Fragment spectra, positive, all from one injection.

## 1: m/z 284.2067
57.0705 / 3; 73.0291 / 16 = C3H5O2+; 89.0602 / 47 = C4H9O2+; 116.9666 / 4; 133.0860 / 35 = C6H13O3+;
166.9816 / 7; 182.9771 / 4; 194.9766 / 13; 195.1222 / 4; 224.9875 / 4;
239.1487 / 100 = C10H23O6+; 260.9330 / 8
Annotation: Ion C12H30NO6+, likely [M+NH4]+ of C12H26O6; structure open. Class: Organooxygen compounds. RT 1.4 min.
Ranked candidates for C12H26O6 [M+NH4]+: 3,6,9,12,15-Pentaoxaheptadecan-1-ol, CCOCCOCCOCCOCCOCCO 0.32; none of these 0.68

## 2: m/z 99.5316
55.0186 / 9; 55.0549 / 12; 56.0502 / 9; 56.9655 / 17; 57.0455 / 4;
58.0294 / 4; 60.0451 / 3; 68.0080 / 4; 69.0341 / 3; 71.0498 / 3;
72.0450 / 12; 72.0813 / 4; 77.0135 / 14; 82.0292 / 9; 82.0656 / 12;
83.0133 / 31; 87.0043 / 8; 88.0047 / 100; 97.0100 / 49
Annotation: No annotation. RT 1.4 min.

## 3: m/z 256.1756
55.0549 / 4; 55.9351 / 5; 57.0706 / 16 = C4H9+; 60.0451 / 4; 71.0860 / 5 = C5H11+;
74.0605 / 4; 84.9602 / 24; 87.0433 / 4; 88.0761 / 6; 89.0602 / 100 = C4H9O2+;
102.0920 / 4; 107.0706 / 4; 133.0860 / 49 = C6H13O3+; 158.9280 / 12; 164.9384 / 3;
176.9373 / 3; 182.0964 / 4; 194.9481 / 4; 195.1232 / 4 = C8H19O5+; 214.2159 / 13;
214.9224 / 6; 232.9279 / 7; 238.1801 / 4; 239.1487 / 93 = C10H23O6+; 239.1712 / 6
Annotation: Likely pentaethylene glycol, OCCOCCOCCOCCOCCO or a close isomer (C10H22O6, [M+NH4]+). RT 1.4 min.
Ranked candidates for C10H22O6 [M+NH4]+: pentaethylene glycol, OCCOCCOCCOCCOCCO 0.38; none of these 0.62

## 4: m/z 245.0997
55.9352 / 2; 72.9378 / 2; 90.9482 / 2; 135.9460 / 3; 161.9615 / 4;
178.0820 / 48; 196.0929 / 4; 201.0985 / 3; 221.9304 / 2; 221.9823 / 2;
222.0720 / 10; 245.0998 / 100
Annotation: Tentative composition C9H18NaO6+. This ion alone may not settle the call. RT 1.4 min.

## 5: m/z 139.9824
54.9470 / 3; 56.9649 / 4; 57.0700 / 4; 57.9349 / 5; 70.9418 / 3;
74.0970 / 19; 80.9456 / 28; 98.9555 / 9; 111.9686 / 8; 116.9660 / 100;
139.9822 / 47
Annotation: Likely inorganic or metal-containing ion. RT 1.5 min.

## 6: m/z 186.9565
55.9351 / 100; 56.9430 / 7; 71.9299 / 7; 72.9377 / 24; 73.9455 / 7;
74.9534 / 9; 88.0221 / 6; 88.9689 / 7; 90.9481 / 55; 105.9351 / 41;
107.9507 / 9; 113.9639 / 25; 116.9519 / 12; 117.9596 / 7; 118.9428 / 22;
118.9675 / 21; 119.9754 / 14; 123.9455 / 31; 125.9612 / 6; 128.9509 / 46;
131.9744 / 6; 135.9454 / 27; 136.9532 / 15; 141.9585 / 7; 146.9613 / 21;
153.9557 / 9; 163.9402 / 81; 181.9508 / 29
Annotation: Likely inorganic or metal-containing ion. RT 1.5 min.

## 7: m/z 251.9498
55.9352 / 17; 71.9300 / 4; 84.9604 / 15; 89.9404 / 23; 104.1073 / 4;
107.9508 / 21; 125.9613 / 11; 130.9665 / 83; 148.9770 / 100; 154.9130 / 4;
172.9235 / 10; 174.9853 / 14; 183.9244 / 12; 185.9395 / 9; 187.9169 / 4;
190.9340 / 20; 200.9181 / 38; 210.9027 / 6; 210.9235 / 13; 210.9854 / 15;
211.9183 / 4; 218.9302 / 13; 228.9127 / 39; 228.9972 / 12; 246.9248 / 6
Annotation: Likely inorganic or metal-containing ion. RT 1.5 min.

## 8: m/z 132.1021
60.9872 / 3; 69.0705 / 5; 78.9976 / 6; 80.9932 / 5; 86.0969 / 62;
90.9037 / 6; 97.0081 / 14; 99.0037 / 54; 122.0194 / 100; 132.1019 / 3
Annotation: The ion is C6H14NO2+. Much of the strong signal is not assigned to this ion. RT 1.5 min.

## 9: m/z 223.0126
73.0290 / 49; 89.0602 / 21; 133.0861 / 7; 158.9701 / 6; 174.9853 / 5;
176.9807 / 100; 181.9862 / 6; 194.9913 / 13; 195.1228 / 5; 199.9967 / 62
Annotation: Small ions: 73.0290 C3H5O2+. RT 1.5 min.

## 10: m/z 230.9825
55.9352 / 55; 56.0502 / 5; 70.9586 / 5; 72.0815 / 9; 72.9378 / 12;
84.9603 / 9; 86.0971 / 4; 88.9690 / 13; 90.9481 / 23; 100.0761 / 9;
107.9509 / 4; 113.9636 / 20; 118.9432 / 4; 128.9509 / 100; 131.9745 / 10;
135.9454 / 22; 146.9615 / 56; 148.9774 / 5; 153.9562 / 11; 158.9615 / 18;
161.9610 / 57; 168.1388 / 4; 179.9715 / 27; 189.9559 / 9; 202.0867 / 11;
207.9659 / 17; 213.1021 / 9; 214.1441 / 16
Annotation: Likely inorganic or metal-containing ion. RT 1.6 min.

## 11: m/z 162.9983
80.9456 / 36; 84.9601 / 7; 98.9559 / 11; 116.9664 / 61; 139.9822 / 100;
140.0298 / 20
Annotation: Likely inorganic or metal-containing ion. This scan alone may not settle the call. RT 1.6 min.

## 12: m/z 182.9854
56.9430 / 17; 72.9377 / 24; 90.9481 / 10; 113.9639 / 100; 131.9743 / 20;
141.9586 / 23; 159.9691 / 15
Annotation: Likely inorganic or metal-containing ion. RT 1.6 min.

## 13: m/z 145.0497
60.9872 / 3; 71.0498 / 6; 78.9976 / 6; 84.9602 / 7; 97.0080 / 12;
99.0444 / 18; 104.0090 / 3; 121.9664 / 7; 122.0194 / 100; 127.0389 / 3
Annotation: The ion is C6H9O4+. Much of the strong signal is not assigned to this ion. RT 1.6 min.

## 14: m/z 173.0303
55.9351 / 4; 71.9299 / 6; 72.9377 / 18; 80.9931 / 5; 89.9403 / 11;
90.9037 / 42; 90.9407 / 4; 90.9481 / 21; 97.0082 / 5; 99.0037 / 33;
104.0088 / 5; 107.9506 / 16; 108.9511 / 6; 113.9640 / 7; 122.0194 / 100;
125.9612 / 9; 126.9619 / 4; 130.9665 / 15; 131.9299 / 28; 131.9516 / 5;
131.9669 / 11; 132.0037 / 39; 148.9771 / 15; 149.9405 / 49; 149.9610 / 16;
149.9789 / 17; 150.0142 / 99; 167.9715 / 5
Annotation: Likely inorganic or metal-containing ion. RT 1.6 min.

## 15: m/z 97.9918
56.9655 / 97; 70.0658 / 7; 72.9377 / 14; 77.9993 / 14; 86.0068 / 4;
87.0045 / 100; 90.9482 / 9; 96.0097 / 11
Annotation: Likely inorganic or metal-containing ion. RT 1.6 min.

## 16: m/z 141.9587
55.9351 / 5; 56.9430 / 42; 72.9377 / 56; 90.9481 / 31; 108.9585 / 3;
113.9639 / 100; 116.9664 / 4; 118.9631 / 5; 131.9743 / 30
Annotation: Likely inorganic or metal-containing ion. RT 1.7 min.

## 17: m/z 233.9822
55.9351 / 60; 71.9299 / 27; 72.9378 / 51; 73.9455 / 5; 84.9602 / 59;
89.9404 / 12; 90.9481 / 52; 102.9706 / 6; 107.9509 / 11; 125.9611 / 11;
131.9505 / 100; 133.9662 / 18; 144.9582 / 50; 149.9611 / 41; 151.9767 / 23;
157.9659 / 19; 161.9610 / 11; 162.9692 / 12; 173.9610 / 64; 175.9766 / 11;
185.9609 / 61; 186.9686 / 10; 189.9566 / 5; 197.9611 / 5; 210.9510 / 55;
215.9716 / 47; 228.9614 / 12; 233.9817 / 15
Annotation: Likely inorganic or metal-containing ion. RT 1.7 min.

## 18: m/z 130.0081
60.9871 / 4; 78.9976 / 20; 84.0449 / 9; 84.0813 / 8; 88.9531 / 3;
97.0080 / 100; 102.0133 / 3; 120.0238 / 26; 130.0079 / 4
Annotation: Probably not a sample metabolite as such: aluminium adduct ion, AlC3H5NO3+. RT 1.7 min.

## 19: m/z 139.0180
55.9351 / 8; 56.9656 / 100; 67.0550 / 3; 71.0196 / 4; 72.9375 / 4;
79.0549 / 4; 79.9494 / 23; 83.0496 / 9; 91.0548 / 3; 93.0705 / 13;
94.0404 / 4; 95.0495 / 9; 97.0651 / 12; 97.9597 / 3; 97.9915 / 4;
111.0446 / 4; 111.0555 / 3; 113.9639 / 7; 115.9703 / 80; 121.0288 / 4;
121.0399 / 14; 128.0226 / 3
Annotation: No annotation. RT 1.7 min.

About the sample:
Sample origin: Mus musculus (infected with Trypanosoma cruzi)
MS platform: Q Exactive
Run details: material: blood plasma; latitude and longitude as deposited: 35.19 N, 97.44 W; extract: methanol (100%); treatment: untreated; method: polar C18, positive mode, Q Exactive; health: acute Chagas disease
Dataset: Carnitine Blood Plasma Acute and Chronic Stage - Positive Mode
